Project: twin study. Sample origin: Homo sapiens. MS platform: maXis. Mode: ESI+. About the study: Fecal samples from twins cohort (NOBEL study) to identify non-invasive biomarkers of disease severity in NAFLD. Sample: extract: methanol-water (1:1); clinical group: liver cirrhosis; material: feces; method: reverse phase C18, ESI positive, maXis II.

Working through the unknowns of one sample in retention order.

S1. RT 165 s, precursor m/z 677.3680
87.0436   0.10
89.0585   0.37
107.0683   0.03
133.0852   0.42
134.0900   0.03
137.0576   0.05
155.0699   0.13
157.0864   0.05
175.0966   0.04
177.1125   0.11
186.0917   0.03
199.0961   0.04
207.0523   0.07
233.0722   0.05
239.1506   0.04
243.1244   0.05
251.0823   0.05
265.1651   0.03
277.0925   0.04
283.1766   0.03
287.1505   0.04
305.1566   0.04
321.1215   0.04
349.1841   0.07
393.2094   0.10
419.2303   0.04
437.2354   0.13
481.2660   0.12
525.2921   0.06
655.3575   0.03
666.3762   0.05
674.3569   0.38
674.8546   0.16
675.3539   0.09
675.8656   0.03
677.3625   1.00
Small ions: 157.0864 C8H13O3+, 89.0585 C4H9O2+, 87.0436 C4H7O2+. No confident formula. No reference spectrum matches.

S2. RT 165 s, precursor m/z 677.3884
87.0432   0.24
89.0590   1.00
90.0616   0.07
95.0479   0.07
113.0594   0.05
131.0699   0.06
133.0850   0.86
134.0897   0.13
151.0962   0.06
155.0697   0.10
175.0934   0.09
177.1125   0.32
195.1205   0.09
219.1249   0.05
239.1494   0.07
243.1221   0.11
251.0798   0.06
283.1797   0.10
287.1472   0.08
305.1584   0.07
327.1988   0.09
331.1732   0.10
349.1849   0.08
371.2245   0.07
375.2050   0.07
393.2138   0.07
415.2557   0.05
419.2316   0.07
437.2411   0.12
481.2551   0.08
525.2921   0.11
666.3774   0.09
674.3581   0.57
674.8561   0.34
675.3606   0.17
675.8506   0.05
Small ions: 89.0590 C4H9O2+, 87.0432 C4H7O2+. No confident formula. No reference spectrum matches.

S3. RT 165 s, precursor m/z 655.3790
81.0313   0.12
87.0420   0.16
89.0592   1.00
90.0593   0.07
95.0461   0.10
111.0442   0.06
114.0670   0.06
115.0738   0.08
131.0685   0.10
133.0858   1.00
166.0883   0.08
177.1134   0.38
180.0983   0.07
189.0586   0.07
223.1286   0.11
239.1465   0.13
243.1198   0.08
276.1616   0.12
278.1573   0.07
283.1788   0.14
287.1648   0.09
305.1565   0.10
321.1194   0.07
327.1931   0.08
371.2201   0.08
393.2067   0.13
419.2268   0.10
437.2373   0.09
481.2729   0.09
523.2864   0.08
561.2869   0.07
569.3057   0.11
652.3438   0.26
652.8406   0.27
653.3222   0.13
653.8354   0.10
Small ions: 133.0858 C6H13O3+, 111.0442 C6H7O2+, 89.0592 C4H9O2+. No confident formula. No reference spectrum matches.

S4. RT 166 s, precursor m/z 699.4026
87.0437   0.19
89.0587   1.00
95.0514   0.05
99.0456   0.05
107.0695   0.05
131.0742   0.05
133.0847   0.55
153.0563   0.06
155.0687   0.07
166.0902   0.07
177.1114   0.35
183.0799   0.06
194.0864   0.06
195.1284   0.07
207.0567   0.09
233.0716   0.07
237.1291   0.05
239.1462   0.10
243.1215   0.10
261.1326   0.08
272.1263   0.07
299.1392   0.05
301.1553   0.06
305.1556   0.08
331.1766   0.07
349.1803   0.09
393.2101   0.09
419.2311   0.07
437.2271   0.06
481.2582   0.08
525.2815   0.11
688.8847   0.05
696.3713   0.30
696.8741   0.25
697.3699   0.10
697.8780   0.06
Small ions: 89.0587 C4H9O2+, 87.0437 C4H7O2+. No confident formula. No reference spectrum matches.

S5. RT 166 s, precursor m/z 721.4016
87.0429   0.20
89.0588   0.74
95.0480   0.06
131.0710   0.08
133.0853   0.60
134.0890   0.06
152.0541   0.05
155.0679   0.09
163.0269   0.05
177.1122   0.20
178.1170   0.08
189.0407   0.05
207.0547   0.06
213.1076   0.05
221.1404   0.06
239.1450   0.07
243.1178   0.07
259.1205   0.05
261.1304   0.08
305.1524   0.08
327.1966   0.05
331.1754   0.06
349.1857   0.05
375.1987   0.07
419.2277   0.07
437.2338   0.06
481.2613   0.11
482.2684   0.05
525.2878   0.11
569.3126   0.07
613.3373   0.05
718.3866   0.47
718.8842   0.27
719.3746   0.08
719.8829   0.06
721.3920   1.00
Small ions: 89.0588 C4H9O2+, 87.0429 C4H7O2+. No confident formula. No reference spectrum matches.

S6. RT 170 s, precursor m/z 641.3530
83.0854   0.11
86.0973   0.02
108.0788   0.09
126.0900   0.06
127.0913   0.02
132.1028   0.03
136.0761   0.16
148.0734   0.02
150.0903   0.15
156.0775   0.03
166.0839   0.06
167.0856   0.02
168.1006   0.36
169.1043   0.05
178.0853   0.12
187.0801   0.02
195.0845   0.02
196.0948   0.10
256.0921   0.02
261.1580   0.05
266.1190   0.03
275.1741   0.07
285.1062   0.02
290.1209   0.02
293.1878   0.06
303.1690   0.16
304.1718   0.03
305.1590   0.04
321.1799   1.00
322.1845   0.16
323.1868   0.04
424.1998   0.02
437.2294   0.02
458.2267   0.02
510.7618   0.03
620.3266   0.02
Likely formula C17H24N2O4 ([2M+H]+, ion C34H49N4O8+). This ion alone may not settle the call. Estimated probability 0.73.
Annotated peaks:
- 321.1799 C17H25N2O4+
- 303.1690 C17H23N2O3+
- 293.1878 C21H25O+
- 275.1741 C16H23N2O2+
- 261.1580 C15H21N2O2+
- 178.0853 C10H12NO2+
- 168.1006 C9H14NO2+
- 150.0903 C9H12NO+
- 136.0761 C8H10NO+
- 126.0900 C7H12NO+
- 83.0854 C6H11+

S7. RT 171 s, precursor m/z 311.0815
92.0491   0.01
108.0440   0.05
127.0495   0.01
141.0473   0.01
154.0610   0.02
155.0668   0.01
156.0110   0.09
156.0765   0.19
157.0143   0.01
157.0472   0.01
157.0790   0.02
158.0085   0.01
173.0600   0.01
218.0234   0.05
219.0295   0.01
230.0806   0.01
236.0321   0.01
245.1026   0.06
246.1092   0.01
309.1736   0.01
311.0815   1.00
Likely Sulfadimethoxine, COc1cc(NS(=O)(=O)c2ccc(N)cc2)nc(OC)n1 (C12H14N4O4S, [M+H]+). Class: Benzene and substituted derivatives. Estimated probability 0.79.
Annotated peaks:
- 311.0815 precursor
- 245.1026 C12H13N4O2+ (H2O2S lost)
- 218.0234 C6H8N3O4S+ from *S(=O)(=O)Nc1cc(OC)nc(OC)n1
- 156.0765 C6H10N3O2+ from *Nc1cc(OC)nc(OC)n1
- 156.0110 C6H6NO2S+ from *S(=O)(=O)c1ccc(N)cc1
- 154.0610 C6H8N3O2+ from *Nc1cc(OC)nc(OC)n1
- 108.0440 C6H6NO+
- 92.0491 C6H6N+ from *c1ccc(N)cc1
Chance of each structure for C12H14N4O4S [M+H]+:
- Sulfadimethoxine, COc1cc(NS(=O)(=O)c2ccc(N)cc2)nc(OC)n1 (0.79)
- sulphamoprine, COc1cc(OC)nc(NS(=O)(=O)c2ccc(N)cc2)n1 (0.09)
- Sulfadoxine, COc1ncnc(NS(=O)(=O)c2ccc(N)cc2)c1OC (0.05)
- not listed (0.07)

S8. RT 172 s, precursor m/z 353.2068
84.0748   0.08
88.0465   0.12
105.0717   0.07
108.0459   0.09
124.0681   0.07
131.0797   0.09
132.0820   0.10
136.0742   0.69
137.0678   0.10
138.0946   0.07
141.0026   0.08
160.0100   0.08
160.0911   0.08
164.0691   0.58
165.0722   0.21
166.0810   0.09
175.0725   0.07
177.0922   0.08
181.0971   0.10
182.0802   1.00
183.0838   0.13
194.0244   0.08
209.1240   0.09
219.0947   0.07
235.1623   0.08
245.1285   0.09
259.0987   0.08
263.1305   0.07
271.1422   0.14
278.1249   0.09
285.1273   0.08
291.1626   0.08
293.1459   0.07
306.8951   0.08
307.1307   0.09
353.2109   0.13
Likely formula C18H28N2O5 ([M+H]+, ion C18H29N2O5+). Estimated probability 0.82.
Annotated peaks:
- 271.1422 C16H19N2O2+ (C2H10O3 lost)
- 182.0802 C9H12NO3+
- 181.0971 C9H13N2O2+
- 164.0691 C9H10NO2+
- 136.0742 C8H10NO+
Chance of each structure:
- CC(C)(C)OC(=O)NC(C=CC(=O)OC1CCC1)CC1CCNC1=O as [M+H]+ (0.31)
- CC(C)(C)OC(=O)NC(Cc1ccc(O)cc1)C(=O)OCC1CC1 as [M+NH4]+ (0.03)
- not listed (0.66)

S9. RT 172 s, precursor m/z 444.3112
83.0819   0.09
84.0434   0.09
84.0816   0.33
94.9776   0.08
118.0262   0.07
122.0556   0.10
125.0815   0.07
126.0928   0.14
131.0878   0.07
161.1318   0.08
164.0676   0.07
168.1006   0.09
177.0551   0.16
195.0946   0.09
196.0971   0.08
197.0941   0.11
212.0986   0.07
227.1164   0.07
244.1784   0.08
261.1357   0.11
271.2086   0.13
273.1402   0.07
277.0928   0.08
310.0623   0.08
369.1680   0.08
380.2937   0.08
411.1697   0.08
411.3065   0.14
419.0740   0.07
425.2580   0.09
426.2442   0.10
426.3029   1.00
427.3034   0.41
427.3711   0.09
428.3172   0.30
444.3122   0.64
The ion is C27H42NO4+. A better scan would help confirm this.

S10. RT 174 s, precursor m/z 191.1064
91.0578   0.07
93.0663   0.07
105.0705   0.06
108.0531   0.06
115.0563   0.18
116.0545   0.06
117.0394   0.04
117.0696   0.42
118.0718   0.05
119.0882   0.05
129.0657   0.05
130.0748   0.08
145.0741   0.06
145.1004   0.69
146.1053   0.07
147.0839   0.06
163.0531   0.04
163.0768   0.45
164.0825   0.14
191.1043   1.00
Precursor loses CH2O2 to 145.1004. Small ions: 145.1004 C11H13+, 117.0696 C9H9+, 105.0705 C8H9+. No confident formula. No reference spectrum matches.

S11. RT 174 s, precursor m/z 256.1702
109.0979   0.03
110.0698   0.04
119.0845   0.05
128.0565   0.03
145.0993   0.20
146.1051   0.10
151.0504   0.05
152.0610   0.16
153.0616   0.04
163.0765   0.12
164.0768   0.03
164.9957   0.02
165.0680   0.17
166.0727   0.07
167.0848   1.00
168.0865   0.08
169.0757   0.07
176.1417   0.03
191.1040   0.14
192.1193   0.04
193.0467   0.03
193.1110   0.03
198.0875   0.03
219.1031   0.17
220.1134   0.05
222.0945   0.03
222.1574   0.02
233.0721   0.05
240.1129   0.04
Best ion formula, uncertain: C17H22NO+. A better scan would help confirm this. Estimated probability 0.79.
Annotated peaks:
- 167.0848 C13H11+ (C4H11NO lost)
- 152.0610 C12H8+•
- 119.0845 C9H11+

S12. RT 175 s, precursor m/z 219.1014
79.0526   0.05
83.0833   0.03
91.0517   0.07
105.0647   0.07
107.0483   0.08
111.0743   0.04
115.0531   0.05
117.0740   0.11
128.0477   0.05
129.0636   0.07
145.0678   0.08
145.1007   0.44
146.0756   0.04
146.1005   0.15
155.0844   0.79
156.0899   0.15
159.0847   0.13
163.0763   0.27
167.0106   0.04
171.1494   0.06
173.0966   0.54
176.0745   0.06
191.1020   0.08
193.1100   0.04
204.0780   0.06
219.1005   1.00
Likely formula C13H14O3 ([M+H]+, ion C13H15O3+). A better scan would help confirm this. Estimated probability 0.92.
Annotated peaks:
- 219.1005 precursor
- 173.0966 C12H13O+ (CH2O2 lost)
- 155.0844 C12H11+ (CH2O2 + H2O lost)
- 145.1007 C11H13+ (C2H2O3 lost)
- 115.0531 C9H7+
- 107.0483 C7H7O+
Chance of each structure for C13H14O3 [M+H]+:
- 2-(2-methyl-3-oxo-1,2-dihydroinden-5-yl)propanoic acid, CC1Cc2ccc(C(C)C(=O)O)cc2C1=O (0.11)
- not listed (0.89)

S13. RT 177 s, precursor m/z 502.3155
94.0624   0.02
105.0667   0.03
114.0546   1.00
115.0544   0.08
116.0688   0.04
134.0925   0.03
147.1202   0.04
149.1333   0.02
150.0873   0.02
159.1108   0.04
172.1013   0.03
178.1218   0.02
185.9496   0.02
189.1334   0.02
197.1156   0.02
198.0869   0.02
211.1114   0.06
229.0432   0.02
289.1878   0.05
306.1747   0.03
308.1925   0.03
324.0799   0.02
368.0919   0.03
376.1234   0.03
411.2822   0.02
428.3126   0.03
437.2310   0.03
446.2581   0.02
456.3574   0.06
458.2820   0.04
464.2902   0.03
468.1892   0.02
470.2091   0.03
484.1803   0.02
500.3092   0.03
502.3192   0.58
Small ions: 115.0544 C9H7+, 114.0546 C5H8NO2+. No confident formula. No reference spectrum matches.

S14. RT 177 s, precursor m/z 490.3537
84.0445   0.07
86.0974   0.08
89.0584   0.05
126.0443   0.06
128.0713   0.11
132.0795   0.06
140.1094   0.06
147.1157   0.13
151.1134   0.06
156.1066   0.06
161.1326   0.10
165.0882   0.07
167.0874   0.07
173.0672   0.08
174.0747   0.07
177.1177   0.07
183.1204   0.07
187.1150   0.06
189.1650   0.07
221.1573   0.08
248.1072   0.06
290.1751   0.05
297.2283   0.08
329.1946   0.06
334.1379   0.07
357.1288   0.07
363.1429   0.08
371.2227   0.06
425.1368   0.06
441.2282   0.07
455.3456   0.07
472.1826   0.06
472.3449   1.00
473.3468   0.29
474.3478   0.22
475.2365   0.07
Best ion formula, uncertain: C29H48NO5+. A better scan would help confirm this.

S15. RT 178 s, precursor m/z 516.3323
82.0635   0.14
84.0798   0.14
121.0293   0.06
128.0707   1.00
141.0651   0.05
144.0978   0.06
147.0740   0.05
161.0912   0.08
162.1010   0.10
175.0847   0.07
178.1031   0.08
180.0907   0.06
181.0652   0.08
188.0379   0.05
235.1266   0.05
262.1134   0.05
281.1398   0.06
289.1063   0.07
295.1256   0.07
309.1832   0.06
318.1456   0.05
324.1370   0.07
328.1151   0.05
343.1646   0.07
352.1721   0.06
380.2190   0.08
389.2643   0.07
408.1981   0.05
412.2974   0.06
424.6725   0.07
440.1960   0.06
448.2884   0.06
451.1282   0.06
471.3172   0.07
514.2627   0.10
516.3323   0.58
Best ion formula, uncertain: C30H46NO6+. A better scan would help confirm this. Estimated probability 0.79.
Annotated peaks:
- 516.3323 precursor
- 352.1721 C18H26NO6+
- 309.1832 C21H25O2+
- 289.1063 C16H17O5+
- 181.0652 C13H9O+
- 128.0707 C6H10NO2+
- 84.0798 C5H10N+

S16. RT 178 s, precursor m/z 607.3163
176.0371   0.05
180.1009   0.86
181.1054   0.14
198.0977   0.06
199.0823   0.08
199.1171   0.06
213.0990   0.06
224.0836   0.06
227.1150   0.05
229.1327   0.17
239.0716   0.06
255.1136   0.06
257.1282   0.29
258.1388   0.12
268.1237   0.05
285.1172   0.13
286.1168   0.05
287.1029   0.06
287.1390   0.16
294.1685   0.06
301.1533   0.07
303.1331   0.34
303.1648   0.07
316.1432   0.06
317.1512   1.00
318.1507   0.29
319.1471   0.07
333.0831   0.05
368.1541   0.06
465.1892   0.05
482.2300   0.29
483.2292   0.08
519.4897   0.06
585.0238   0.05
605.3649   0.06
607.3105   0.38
Likely formula C33H42N4O7 ([M+H]+, ion C33H43N4O7+). A better scan would help confirm this. Estimated probability 0.72.
Annotated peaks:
- 607.3105 precursor
- 483.2292 C30H31N2O4+
- 482.2300 C31H32NO4+
- 465.1892 C27H29O7+
- 318.1507 C12H22N4O6+•
- 316.1432 C20H18N3O+
- 303.1648 C12H23N4O5+
- 303.1331 C16H19N2O4+
- 301.1533 C17H21N2O3+
- 294.1685 C16H24NO4+
- 287.1390 C16H19N2O3+
- 287.1029 C15H15N2O4+
- 286.1168 C15H16N3O3+
- 285.1172 C11H17N4O5+
- 258.1388 C20H18+•
- 257.1282 C15H17N2O2+
- 229.1327 C14H17N2O+
- 199.1171 C8H15N4O2+
- 199.0823 C7H11N4O3+
- 198.0977 C6H16NO6+
- 180.1009 C10H14NO2+
